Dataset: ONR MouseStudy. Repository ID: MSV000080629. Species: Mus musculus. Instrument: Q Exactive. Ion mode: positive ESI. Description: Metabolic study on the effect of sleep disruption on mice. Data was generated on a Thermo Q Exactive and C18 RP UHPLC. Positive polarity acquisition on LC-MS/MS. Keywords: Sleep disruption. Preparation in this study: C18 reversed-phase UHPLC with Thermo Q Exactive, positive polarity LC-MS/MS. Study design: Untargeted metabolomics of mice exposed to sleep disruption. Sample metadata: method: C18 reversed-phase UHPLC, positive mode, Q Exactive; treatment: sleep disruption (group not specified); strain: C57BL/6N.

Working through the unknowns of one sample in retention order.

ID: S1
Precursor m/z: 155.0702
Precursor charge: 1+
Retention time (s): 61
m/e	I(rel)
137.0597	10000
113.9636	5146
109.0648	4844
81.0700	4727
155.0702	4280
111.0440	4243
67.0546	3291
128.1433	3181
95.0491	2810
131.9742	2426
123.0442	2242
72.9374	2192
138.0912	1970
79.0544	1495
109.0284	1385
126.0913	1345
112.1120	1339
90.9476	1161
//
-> Likely formula C8H10O3 ([M+H]+, ion C8H11O3+).
Peaks:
  67.0546 C5H7+
  79.0544 C6H7+
  81.0700 C6H9+
  95.0491 C6H7O+
  109.0284 C6H5O2+
  109.0648 C7H9O+
  111.0440 C6H7O2+
  123.0442 C7H7O2+
  137.0597 C8H9O2+
  155.0702 C8H11O3+ precursor

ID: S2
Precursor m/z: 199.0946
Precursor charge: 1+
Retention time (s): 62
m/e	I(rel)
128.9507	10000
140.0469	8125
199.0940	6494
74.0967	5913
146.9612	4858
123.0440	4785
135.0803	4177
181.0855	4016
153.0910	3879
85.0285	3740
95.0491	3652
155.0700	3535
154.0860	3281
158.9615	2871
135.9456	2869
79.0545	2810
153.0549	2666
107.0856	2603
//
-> Best ion formula, uncertain: C8H16NaO4+. Another ion of the same compound would help confirm this. Some main peaks are unassigned, so the spectrum may be mixed.

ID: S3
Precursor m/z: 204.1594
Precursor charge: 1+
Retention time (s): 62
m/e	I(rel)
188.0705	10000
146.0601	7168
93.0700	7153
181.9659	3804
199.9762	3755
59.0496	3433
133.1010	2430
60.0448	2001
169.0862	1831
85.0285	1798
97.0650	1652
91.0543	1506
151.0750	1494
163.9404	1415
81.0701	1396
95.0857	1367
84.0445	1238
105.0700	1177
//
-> Ion formula C10H22NO3+; adduct and structure open.

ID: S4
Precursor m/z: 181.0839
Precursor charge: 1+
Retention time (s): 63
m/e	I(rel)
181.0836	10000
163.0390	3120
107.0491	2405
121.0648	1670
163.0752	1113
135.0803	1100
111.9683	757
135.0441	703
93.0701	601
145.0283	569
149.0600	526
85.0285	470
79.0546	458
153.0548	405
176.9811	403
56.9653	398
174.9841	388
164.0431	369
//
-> Best ion formula, uncertain: C8H14NaO3+.

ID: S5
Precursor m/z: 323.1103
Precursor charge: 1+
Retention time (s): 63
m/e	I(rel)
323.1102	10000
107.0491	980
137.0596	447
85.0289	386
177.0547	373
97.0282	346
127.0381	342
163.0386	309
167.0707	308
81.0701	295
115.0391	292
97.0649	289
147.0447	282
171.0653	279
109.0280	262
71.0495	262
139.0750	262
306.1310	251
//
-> [M+Na]+ of C14H20O7; a weak lead is Salidroside, OCC1OC(OCCc2ccc(O)cc2)C(O)C(O)C1O or something close to it. Another ion of the same compound would help confirm this.
Peaks:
  71.0495 C4H7O+
  81.0701 C6H9+
  85.0289 C4H5O2+
  97.0282 C5H5O2+
  97.0649 C6H9O+
  107.0491 C7H7O+
  109.0280 C6H5O2+
  115.0391 C5H7O3+
  127.0381 C6H7O3+
  137.0596 C8H9O2+
  139.0750 C8H11O2+
  147.0447 C9H7O2+
  163.0386 C9H7O3+
  167.0707 C9H11O3+
  171.0653 C8H11O4+
  177.0547 C10H9O3+
  323.1102 C14H20NaO7+ precursor

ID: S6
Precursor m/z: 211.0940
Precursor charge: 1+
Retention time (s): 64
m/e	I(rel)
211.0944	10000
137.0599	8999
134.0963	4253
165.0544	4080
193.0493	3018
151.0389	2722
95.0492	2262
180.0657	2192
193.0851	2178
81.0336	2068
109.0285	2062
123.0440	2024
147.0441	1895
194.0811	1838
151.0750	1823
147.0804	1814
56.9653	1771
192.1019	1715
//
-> Ion formula C9H16NaO4+; adduct and structure open. Another ion of the same compound would help confirm this.

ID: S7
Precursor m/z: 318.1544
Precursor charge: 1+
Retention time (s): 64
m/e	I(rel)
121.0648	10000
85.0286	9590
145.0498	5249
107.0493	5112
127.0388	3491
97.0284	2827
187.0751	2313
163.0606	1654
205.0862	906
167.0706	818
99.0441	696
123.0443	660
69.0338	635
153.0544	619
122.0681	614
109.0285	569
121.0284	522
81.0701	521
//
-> [M+NH4]+ of C14H20O7; a weak lead is Salidroside, OCC1OC(OCCc2ccc(O)cc2)C(O)C(O)C1O or something close to it. Likely class: Organooxygen compounds.
Peaks:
  69.0338 C4H5O+
  81.0701 C6H9+
  85.0286 C4H5O2+
  97.0284 C5H5O2+
  99.0441 C5H7O2+
  107.0493 C7H7O+
  109.0285 C6H5O2+
  121.0284 C7H5O2+
  121.0648 C8H9O+
  123.0443 C7H7O2+
  127.0388 C6H7O3+
  145.0498 C6H9O4+
  153.0544 C8H9O3+
  163.0606 C6H11O5+
  167.0706 C9H11O3+
  187.0751 C12H11O2+
  205.0862 C12H13O3+
Structure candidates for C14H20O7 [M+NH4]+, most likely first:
  Salidroside, OCC1OC(OCCc2ccc(O)cc2)C(O)C(O)C1O, p=0.67
  OCCc1ccc(OC2OC(CO)C(O)C(O)C2O)cc1, p=0.09
  not listed, p=0.24

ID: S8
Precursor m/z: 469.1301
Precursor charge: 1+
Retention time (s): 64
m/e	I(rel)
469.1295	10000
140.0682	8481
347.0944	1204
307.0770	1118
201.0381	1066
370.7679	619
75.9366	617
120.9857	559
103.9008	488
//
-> Best ion formula, uncertain: C19H26NaO12+. Another ion of the same compound would help confirm this.

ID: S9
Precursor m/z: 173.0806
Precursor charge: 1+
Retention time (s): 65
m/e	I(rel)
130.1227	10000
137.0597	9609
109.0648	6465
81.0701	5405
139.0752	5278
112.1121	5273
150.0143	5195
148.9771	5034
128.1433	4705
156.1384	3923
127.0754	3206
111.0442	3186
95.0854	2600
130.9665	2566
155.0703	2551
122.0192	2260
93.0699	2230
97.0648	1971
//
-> Ion formula C8H13O4+; adduct and structure open.

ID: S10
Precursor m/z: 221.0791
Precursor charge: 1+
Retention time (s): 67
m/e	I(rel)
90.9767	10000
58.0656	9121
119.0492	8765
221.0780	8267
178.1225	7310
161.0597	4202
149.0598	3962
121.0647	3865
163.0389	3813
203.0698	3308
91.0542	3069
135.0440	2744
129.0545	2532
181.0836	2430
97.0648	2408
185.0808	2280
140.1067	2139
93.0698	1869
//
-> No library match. No formula scored well. Mass differences fit H2O to 203.0698. Low-mass fragments fit 93.0698 C7H9+, 91.0542 C7H7+, 58.0656 C3H8N+.

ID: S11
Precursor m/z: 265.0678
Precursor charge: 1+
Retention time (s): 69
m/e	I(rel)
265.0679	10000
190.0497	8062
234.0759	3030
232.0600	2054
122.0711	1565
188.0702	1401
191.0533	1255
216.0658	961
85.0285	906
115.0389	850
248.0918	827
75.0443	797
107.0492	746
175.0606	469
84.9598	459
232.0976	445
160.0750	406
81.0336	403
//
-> Ion formula C11H14NaO6+; adduct and structure open. Another ion of the same compound would help confirm this.

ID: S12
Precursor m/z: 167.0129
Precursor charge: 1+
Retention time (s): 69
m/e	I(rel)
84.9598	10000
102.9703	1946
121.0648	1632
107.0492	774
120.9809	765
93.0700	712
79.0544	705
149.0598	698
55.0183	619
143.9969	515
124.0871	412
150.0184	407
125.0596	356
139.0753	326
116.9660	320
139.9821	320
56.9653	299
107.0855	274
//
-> Reads as calcium adduct ion (CaC5H7N2O2+). This scan alone may not settle the call.

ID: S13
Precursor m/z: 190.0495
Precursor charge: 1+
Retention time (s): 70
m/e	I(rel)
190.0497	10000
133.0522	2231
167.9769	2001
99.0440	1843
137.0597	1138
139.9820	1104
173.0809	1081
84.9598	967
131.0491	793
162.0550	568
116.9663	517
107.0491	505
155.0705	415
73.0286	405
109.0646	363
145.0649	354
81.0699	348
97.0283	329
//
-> Likely formula C10H7NO3 ([M+H]+, ion C10H8NO3+).

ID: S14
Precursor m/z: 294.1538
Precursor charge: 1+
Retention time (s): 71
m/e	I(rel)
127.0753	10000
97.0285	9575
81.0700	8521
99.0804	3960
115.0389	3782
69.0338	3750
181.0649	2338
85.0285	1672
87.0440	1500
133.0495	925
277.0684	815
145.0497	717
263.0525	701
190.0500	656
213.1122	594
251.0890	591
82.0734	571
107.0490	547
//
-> [M+NH4]+ of C12H20O7; best candidate, uncertain: Triethyl citrate, CCOC(=O)CC(O)(CC(=O)OCC)C(=O)OCC. The call may need more than this one scan.
Peaks:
  69.0338 C4H5O+
  81.0700 C6H9+
  85.0285 C4H5O2+
  87.0440 C4H7O2+
  97.0285 C5H5O2+
  99.0804 C6H11O+
  107.0490 C7H7O+
  115.0389 C5H7O3+
  127.0753 C7H11O2+
  133.0495 C5H9O4+
  145.0497 C6H9O4+
  213.1122 C11H17O4+
Structure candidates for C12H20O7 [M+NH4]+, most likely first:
  Triethyl citrate, CCOC(=O)CC(O)(CC(=O)OCC)C(=O)OCC, p=0.55
  not listed, p=0.45

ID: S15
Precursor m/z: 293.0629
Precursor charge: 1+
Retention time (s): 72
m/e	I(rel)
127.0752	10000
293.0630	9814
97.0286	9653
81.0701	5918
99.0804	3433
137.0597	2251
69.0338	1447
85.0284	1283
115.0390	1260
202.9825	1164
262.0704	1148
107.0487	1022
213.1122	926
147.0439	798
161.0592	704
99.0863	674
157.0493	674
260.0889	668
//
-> Best ion formula, uncertain: C12H14NaO7+. Another ion of the same compound would help confirm this.
Peaks:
  69.0338 C4H5O+
  81.0701 C6H9+
  85.0284 C4H5O2+
  97.0286 C5H5O2+
  99.0804 C6H11O+
  107.0487 C7H7O+
  115.0390 C5H7O3+
  127.0752 C7H11O2+
  137.0597 C8H9O2+
  147.0439 C9H7O2+
  157.0493 C7H9O4+
  161.0592 C10H9O2+
  293.0630 C12H14NaO7+ precursor

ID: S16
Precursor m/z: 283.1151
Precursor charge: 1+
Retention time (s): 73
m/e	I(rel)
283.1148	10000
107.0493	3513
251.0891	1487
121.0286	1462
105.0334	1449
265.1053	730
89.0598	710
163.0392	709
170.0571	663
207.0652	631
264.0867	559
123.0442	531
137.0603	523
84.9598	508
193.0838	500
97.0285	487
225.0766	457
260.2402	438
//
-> Best ion formula, uncertain: C12H20NaO6+. This scan alone may not settle the call.
Peaks:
  89.0598 C4H9O2+
  97.0285 C5H5O2+
  105.0334 C7H5O+
  107.0493 C7H7O+
  121.0286 C7H5O2+
  123.0442 C7H7O2+
  137.0603 C8H9O2+
  163.0392 C9H7O3+
  170.0571 C8H10O4+•
  193.0838 C9H14NaO3+
  251.0891 C11H16NaO5+
  265.1053 C12H18NaO5+
  283.1148 C12H20NaO6+ precursor

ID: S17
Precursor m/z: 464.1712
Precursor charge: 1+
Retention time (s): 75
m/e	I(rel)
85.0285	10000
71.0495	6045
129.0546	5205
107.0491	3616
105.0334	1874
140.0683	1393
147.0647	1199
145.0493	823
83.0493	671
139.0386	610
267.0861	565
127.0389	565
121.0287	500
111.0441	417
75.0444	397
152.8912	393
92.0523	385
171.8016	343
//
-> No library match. Ranked ion formulas (unconfirmed): C26H26NO7+, score 0.35; C21H31NNaO7S+, score 0.30. Low-mass fragments fit 85.0285 C4H5O2+, 83.0493 C5H7O+, 71.0495 C4H7O+.

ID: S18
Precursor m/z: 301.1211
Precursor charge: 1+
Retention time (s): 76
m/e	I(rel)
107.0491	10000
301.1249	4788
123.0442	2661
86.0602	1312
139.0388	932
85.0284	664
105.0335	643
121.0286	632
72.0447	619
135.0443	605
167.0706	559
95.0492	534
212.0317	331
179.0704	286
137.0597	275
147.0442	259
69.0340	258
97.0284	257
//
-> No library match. Ranked ion formulas (unconfirmed): C13H21N2O4S+, score 0.36. Low-mass fragments fit 86.0602 C4H8NO+, 85.0284 C4H5O2+, 72.0447 C3H6NO+.

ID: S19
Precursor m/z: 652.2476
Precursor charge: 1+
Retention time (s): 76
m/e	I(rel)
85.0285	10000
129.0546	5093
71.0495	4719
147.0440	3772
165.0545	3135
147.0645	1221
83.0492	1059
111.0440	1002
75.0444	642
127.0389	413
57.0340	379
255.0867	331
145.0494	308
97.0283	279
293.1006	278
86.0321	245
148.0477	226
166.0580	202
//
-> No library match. No formula scored well. Low-mass fragments fit 85.0285 C4H5O2+, 75.0444 C3H7O2+, 71.0495 C4H7O+.

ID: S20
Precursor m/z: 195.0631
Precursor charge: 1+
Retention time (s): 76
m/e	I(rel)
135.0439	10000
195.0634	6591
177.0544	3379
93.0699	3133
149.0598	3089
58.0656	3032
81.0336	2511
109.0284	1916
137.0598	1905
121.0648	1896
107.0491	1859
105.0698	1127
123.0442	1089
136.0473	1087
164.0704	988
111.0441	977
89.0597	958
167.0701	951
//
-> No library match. No formula scored well. Low-mass fragments fit 105.0698 C8H9+, 93.0699 C7H9+, 89.0597 C4H9O2+, 81.0336 C5H5O+, 58.0656 C3H8N+.

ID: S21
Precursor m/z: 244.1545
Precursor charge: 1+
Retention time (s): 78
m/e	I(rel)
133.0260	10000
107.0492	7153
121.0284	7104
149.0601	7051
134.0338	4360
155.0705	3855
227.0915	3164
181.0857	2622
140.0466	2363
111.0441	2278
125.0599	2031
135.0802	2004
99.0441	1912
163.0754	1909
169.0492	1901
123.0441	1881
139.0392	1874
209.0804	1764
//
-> Likely formula C12H18O4 ([M+NH4]+, ion C12H22NO4+).
Peaks:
  99.0441 C5H7O2+
  107.0492 C7H7O+
  111.0441 C6H7O2+
  121.0284 C7H5O2+
  123.0441 C7H7O2+
  125.0599 C7H9O2+
  135.0802 C9H11O+
  140.0466 C7H8O3+•
  149.0601 C9H9O2+
  155.0705 C8H11O3+
  163.0754 C10H11O2+
  181.0857 C10H13O3+

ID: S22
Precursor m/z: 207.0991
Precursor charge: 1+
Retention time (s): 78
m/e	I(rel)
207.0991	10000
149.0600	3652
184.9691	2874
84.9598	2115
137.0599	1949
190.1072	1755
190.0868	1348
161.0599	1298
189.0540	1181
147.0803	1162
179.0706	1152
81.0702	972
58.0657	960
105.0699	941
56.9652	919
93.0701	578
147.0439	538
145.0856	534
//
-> Ion formula C10H16NaO3+; adduct and structure open. Another ion of the same compound would help confirm this.

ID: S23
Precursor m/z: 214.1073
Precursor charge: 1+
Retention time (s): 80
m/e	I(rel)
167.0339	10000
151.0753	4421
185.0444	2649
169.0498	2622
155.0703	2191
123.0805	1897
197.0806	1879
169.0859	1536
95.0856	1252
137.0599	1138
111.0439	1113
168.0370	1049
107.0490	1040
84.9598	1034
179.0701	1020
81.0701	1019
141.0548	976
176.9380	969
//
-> Likely formula C10H12O4 ([M+NH4]+, ion C10H16NO4+).
Peaks:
  81.0701 C6H9+
  95.0856 C7H11+
  107.0490 C7H7O+
  111.0439 C6H7O2+
  123.0805 C8H11O+
  137.0599 C8H9O2+
  141.0548 C7H9O3+
  151.0753 C9H11O2+
  155.0703 C8H11O3+
  169.0498 C8H9O4+
  169.0859 C9H13O3+
  179.0701 C10H11O3+
  197.0806 C10H13O4+

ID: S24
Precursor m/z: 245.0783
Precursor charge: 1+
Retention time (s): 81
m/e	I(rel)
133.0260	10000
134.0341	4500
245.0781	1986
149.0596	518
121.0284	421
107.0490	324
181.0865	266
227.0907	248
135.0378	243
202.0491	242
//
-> Best ion formula, uncertain: C12H14NaO4+.
Peaks:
  121.0284 C7H5O2+
  133.0260 C6H6NaO2+
  149.0596 C9H9O2+
  245.0781 C12H14NaO4+ precursor

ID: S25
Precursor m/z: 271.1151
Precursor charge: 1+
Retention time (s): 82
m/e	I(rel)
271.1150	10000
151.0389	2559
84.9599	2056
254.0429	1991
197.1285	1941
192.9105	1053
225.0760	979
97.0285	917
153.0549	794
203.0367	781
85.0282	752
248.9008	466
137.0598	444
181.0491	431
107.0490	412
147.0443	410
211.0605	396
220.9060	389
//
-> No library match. No formula scored well. Low-mass fragments fit 85.0282 C4H5O2+.
